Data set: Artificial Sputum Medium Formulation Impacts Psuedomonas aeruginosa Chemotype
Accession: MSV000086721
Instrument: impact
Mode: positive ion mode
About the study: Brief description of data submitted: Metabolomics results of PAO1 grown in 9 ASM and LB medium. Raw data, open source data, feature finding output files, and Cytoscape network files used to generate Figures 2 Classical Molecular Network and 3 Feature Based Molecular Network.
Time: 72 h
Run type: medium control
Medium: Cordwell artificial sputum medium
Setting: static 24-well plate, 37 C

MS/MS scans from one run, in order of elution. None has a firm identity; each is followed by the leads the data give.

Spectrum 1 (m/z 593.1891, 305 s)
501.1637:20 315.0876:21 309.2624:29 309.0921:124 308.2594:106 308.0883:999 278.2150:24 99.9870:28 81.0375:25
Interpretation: Ion formula probably C32H30N2NaO8+. This ion alone may not settle the call. Confidence 0.57.
Peaks: 308.0883: C16H15NNaO4+

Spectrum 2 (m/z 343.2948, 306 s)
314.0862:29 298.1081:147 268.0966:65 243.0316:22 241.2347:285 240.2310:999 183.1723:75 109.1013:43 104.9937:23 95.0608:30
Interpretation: Composition C19H39N2O3+; not identified further. A better scan would help confirm this. Confidence 0.91.
Peaks: 109.1013: C8H13+ | 240.2310: C15H30NO+

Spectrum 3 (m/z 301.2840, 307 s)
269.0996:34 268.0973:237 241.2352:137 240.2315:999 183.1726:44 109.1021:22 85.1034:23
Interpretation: Likely formula C17H36N2O2 ([M+H]+, ion C17H37N2O2+). A better scan would help confirm this. Confidence 0.85.
Chance of each structure: 28% lauramidopropyl dimethylamine oxide, CCCCCCCCCCCC(=O)NCCC[N+](C)(C)[O-] as [M+H]+ | 4% 3-(dodecanoylamino)propyl-hydroxy-dimethylazanium, CCCCCCCCCCCC(=O)NCCC[N+](C)(C)O as [M]+ | 68% none of these
Peaks: 183.1726: C12H23O+ | 240.2315: C15H30NO+ (C2H7NO lost)

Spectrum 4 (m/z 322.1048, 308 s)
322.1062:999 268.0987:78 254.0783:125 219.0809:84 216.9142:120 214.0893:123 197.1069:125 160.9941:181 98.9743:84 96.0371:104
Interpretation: Ion formula probably C17H17NNaO4+. This ion alone may not settle the call.

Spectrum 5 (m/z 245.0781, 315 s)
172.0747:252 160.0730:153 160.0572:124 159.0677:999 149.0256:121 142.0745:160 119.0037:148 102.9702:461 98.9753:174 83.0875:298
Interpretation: Composition C12H14NaO4+; not identified further. This ion alone may not settle the call.

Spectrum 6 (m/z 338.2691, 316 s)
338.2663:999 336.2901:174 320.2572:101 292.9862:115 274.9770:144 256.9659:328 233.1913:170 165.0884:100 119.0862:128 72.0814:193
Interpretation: Ion formula probably C20H36NO3+.

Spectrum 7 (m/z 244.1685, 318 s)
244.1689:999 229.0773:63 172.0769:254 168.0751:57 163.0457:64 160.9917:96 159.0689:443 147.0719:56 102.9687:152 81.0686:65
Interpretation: Composition C16H22NO+; not identified further.

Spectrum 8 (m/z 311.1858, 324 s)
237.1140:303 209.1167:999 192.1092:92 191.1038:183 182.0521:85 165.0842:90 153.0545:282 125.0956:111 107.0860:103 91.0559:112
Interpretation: Likely formula C17H26O5 ([M+H]+, ion C17H27O5+). A better scan would help confirm this. Confidence 0.73.
Chance of each structure for C17H26O5 [M+H]+: 19% COCCCOc1cc(CC(C(=O)O)C(C)C)ccc1OC | 81% none of these
Peaks: 107.0860: C8H11+ | 125.0956: C8H13O+ | 153.0545: C8H9O3+ | 209.1167: C12H17O3+

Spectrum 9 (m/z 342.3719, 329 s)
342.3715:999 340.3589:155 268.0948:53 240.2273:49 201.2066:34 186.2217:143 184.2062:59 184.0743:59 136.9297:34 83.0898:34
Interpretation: Tentative formulas, best first: C22H48NO+, score 0.45.

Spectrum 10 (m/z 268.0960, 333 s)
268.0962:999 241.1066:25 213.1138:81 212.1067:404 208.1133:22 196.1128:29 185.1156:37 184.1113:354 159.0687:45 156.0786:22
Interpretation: Composition C16H14NO3+; not identified further. A better scan would help confirm this. Confidence 0.98.
Chance of each structure: 30% Coumarin 343, O=C(O)c1cc2cc3c4c(c2oc1=O)CCCN4CCC3 as [M+H-H2O]+ | 3% Cc1cc(=O)oc2c1c(=O)n1c3c(cccc23)CCC1 as [M+H]+ | 67% none of these
Peaks: 184.1113: C13H14N+ (C3O3 lost) | 196.1128: C14H14N+ (C2O3 lost) | 212.1067: C14H14NO+ (C2O2 lost) | 268.0962: C16H14NO3+ precursor

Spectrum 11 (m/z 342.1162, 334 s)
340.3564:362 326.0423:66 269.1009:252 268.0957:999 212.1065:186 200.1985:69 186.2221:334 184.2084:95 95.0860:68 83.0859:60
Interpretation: Fragments with one fitting formula: 95.0860 C7H11+, 83.0859 C6H11+.

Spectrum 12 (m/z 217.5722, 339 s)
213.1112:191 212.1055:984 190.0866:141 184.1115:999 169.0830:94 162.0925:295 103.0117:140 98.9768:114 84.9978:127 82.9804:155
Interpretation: Unassigned.

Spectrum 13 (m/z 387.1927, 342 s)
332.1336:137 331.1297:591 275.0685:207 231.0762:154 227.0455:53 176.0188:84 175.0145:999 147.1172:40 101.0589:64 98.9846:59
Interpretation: Ion formula probably C19H32O6P+. Confidence 0.66.
Chance of each structure for C19H31O6P [M+H]+: 18% CC(C)(C)c1ccc(OP2(=O)OCC(CO)(CO)CO2)c(C(C)(C)C)c1 (in silico) | 82% none of these
Peaks: 98.9846: H4O4P+ | 101.0589: C5H9O2+ | 175.0145: C6H8O4P+ | 227.0455: C10H12O4P+ | 231.0762: C10H16O4P+ | 275.0685: C11H16O6P+ | 331.1297: C15H24O6P+ (C4H8 lost)

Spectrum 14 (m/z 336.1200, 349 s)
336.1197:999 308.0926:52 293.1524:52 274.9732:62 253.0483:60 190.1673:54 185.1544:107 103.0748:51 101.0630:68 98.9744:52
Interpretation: Ion formula probably C18H19NNaO4+. A better scan would help confirm this.

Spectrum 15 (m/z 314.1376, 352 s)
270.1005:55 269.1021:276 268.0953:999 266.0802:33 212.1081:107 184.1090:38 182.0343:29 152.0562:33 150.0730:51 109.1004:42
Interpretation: Tentatively Coumarin 314, CCOC(=O)c1cc2cc3c4c(c2oc1=O)CCCN4CCC3 (C18H19NO4, [M+H]+). A better scan would help confirm this. Confidence 0.54.
Chance of each structure for C18H19NO4 [M+H]+: 54% Coumarin 314, CCOC(=O)c1cc2cc3c4c(c2oc1=O)CCCN4CCC3 | 46% none of these
Peaks: 109.1004: C8H13+ | 268.0953: C16H14NO3+ (C2H6O lost) | 269.1021: C16H15NO3+•

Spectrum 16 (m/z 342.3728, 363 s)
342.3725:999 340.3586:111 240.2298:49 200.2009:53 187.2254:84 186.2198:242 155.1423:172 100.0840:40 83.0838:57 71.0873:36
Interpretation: Ion formula probably C22H48NO+.

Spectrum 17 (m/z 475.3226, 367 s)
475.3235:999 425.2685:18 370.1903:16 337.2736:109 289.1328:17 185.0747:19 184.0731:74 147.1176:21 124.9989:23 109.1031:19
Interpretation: Fragments with one fitting formula: 147.1176 C11H15+.

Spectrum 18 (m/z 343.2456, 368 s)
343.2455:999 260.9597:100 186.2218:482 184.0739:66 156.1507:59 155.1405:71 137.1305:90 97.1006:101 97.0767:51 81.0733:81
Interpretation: Fragments with one fitting formula: 97.1006 C7H13+, 97.0767 C5H9N2+.

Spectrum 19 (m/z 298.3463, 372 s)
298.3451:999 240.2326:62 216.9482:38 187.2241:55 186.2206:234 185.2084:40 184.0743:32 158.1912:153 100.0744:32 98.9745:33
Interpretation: Composition C20H44N+; not identified further.

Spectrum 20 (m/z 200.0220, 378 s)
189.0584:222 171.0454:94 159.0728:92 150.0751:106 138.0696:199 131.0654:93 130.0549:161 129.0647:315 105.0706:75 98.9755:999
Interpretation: Reads as inorganic or metal-containing ion. A better scan would help confirm this. Confidence 0.76.

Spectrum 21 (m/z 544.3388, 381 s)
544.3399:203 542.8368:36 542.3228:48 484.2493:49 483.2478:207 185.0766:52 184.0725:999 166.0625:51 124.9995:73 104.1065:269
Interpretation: Likely the lipid LPC 20:4 (C28H50NO7P, [M+H]+). Confidence 0.87.
Peaks: 104.1065: C5H14NO+ | 124.9995: C2H6O4P+ | 166.0625: C5H13NO3P+ | 184.0725: C5H15NO4P+ | 544.3399: C28H51NO7P+ precursor

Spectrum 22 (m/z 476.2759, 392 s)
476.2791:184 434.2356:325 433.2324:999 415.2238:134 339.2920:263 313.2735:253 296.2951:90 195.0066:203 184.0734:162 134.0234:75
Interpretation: Tentatively the lipid LPE 16:0 (C21H44NO7P, [M+Na]+). Confidence 0.51.
Peaks: 134.0234: C7H4NO2+ | 296.2951: C19H38NO+ | 313.2735: C19H37O3+ | 415.2238: C19H37NaO6P+ (C2H7NO lost) | 433.2324: C19H39NaO7P+ (C2H5N lost) | 476.2791: C21H44NNaO7P+ precursor

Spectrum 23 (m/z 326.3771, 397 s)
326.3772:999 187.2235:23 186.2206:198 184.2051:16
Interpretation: [M]+ of C22H48N; probably Didecyl-dimethylammonium, CCCCCCCCCC[N+](C)(C)CCCCCCCCCC or a near isomer. Class: Organonitrogen compounds. Confidence 0.81.
Chance of each structure for C22H48N [M]+: 81% Didecyl-dimethylammonium, CCCCCCCCCC[N+](C)(C)CCCCCCCCCC | 19% none of these
Peaks: 184.2051: C12H26N+ | 186.2206: C12H28N+ | 326.3772: C22H48N+ precursor

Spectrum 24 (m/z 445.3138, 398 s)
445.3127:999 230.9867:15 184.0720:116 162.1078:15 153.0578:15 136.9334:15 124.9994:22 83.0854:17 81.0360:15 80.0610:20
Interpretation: Fragments with one fitting formula: 83.0854 C6H11+.

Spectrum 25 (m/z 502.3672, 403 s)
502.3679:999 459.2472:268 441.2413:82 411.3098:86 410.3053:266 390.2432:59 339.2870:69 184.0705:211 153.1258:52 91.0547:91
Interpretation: Fragments with one fitting formula: 91.0547 C7H7+.

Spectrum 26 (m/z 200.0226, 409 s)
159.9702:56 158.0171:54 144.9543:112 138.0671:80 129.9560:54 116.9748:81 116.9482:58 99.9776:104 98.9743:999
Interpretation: Reads as inorganic or metal-containing ion. Confidence 0.80.

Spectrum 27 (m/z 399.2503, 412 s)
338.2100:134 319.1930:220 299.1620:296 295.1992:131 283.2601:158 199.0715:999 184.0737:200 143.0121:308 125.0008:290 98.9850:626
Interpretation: Tentatively Tri(butoxyethyl)phosphate, CCCCOCCOP(=O)(OCCOCCCC)OCCOCCCC (C18H39O7P, [M+H]+). Class: Organic phosphoric acids and derivatives. Confidence 0.56.
Chance of each structure for C18H39O7P [M+H]+: 60% Tri(butoxyethyl)phosphate, CCCCOCCOP(=O)(OCCOCCCC)OCCOCCCC | 6% tris[1-(2-methylpropoxy)ethyl] phosphate, CC(C)COC(C)OP(=O)(OC(C)OCC(C)C)OC(C)OCC(C)C | 34% none of these
Peaks: 98.9850: H4O4P+ | 184.0737: C9H12O4+• | 199.0715: C6H16O5P+ | 299.1620: C12H28O6P+

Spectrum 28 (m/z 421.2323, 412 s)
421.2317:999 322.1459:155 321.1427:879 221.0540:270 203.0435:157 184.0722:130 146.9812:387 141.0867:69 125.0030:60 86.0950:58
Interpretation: Tentatively Tri(butoxyethyl)phosphate, CCCCOCCOP(=O)(OCCOCCCC)OCCOCCCC (C18H39O7P, [M+Na]+). Class: Organic phosphoric acids and derivatives. Confidence 0.56.
Chance of each structure for C18H39O7P [M+Na]+: 65% Tri(butoxyethyl)phosphate, CCCCOCCOP(=O)(OCCOCCCC)OCCOCCCC | 35% none of these
Peaks: 146.9812: C2H5NaO4P+ | 184.0722: C9H12O4+• | 203.0435: C6H13NaO4P+ | 221.0540: C6H15NaO5P+ | 321.1427: C12H27NaO6P+

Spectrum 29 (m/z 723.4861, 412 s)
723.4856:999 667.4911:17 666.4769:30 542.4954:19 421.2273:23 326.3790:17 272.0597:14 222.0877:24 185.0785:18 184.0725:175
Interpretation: Not annotated.

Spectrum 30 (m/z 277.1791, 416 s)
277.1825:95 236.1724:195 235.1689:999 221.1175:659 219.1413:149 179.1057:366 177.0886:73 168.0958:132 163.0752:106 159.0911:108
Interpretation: Likely formula C17H24O3 ([M+H]+, ion C17H25O3+). Confidence 0.76.
Peaks: 163.0752: C10H11O2+ | 179.1057: C11H15O2+ (C6H10O lost) | 221.1175: C13H17O3+ (C4H8 lost) | 235.1689: C15H23O2+ (C2H2O lost)
